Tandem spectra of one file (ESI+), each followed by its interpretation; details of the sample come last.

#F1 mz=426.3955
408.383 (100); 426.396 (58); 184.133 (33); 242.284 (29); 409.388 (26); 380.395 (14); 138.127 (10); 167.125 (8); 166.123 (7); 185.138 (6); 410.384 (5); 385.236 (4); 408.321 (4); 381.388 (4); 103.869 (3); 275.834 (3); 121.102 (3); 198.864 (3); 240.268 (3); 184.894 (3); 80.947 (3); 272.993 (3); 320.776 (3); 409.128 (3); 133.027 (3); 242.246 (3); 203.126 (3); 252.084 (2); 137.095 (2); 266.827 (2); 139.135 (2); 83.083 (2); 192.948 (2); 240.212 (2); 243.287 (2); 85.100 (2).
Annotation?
Composition C26H52NO3+; not identified further. This scan alone may not settle the call. Confidence 0.95. Retention 464 s.
Peak formulas, by exact mass: 426.396: C26H52NO3+ precursor; 408.383: C26H50NO2+ (H2O lost); 242.284: C16H36N+; 184.133: C10H18NO2+; 166.123: C10H16NO+; 138.127: C9H16N+

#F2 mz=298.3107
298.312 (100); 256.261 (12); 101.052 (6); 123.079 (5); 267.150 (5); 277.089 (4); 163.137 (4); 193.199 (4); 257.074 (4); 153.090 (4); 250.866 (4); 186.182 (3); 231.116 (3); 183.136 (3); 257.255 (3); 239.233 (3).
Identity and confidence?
Composition C19H40NO+; not identified further. Retention 468 s.

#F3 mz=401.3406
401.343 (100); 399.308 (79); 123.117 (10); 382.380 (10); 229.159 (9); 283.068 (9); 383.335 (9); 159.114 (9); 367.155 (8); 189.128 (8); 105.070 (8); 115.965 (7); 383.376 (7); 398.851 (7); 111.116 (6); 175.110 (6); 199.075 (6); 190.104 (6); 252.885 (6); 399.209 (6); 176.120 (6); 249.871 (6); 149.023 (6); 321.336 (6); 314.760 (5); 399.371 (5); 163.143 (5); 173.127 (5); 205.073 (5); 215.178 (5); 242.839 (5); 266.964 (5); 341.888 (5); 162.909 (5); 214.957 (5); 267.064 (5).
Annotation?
Tentative composition C27H45O2+. Retention 479 s.

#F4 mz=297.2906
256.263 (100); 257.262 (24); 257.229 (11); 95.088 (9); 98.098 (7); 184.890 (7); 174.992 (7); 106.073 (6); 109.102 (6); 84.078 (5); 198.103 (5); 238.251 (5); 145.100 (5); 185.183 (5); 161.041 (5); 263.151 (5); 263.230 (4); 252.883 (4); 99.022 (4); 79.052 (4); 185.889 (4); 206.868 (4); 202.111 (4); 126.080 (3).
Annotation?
Tentative composition C18H37N2O+. This scan alone may not settle the call. Confidence 0.83. Retention 467 s.
Peak formulas, by exact mass: 256.263: C16H34NO+ (C2H3N lost); 238.251: C16H32N+ (C2H5NO lost); 109.102: C8H13+; 98.098: C6H12N+

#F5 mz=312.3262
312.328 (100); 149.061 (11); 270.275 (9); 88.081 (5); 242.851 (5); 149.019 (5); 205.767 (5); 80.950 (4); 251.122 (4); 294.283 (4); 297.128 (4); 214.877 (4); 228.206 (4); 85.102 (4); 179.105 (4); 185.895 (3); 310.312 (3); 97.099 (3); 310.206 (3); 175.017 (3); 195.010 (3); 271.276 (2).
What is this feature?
Tentative composition C20H42NO+. This scan alone may not settle the call. Retention 477 s.

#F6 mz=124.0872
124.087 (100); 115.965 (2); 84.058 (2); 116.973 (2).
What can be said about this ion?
Tentative composition C6H10N3+. Retention 474 s.

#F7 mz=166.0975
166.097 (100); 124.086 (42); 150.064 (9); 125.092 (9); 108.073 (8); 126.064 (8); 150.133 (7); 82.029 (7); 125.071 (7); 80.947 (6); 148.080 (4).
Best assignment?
Mass differences fit C2H2O to 124.086. Fragments with one fitting formula: 82.029 C4H4NO+. Tentative formulas, best first: C8H12N3O+ (score 0.10, explains 38%). Retention 480 s.

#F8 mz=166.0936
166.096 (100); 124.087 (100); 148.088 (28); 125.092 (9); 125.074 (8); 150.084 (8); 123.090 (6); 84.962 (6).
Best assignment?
Ion C10H13O2+, likely [M+H]+ of C10H12O2; structure open. What was isolated is the M+1 isotope of that ion. Confidence 0.71. Retention 475 s.

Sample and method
Organism: Homo sapiens
Acquired on: impact
Sample metadata: material: feces; extract: ethanol-water (9:1); method: C18 reverse phase, ESI positive, Maxis Impact HD; clinical group: healthy; time: day 12
Data set: Malawi Legume Study
Keywords: Stool, metabolomics
